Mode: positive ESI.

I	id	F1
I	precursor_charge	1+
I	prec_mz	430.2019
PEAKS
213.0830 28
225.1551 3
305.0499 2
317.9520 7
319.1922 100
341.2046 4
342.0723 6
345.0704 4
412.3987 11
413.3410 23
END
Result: Composition C27H28NO4+; not identified further. This scan alone may not settle the call. Observed at 3.5 min.

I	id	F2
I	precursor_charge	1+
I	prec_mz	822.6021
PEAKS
95.0857 3
125.0001 2
184.0738 100 (C5H15NO4P+)
203.1798 3
321.3160 3
395.3529 11 (C25H47O3+)
681.5831 20 (C45H77O4+)
END
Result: Tentative composition C47H85NO8P+. Likely class: Glycerophospholipids. Observed at 22.6 min.

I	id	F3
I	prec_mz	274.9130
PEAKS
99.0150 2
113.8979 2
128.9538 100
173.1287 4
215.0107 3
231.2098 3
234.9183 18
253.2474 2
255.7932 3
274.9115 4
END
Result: Likely inorganic or metal-containing ion. Observed at 2.9 min.

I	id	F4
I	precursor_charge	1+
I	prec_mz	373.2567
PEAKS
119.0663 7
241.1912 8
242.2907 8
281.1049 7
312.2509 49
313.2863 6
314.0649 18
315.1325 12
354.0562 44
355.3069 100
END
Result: Tentative composition C18H38NaO6+. This ion alone may not settle the call. Much of the strong signal is not assigned to this ion. Observed at 4.9 min.

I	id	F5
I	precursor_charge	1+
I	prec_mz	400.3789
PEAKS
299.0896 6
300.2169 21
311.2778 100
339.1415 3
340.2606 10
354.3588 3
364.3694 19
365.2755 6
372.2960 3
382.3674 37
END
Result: Tentative composition C24H50NO3+. Much of the strong signal is not assigned to this ion. Observed at 10.6 min.

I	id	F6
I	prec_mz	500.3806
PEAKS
113.1326 11 (C8H17+)
117.0908 9 (C6H13O2+)
133.0861 100 (C6H13O3+)
177.1119 34 (C8H17O4+)
201.1854 27 (C12H25O2+)
245.9537 8
318.2692 8
426.7614 9
483.3553 19
489.6909 8
END
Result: Tentatively CCCCCCCCOCCOCCOCCOCCOCCOCCOCCOCCO (C24H50O9, [M+NH4]+). Observed at 4.5 min.
Ranked candidates for C24H50O9 [M+NH4]+: CCCCCCCCOCCOCCOCCOCCOCCOCCOCCOCCO 62% | CCCCCCCCC(O)COCCOCCOCCOCCOCCOCCOCCO 3% | something else 35%

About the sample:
Species: Homo sapiens
Acquired on: LTQ Orbitrap Velos
Sample metadata: material: cells; treatment: viral protein N plasmid; strain: HEK293T; time: 48 h
Study: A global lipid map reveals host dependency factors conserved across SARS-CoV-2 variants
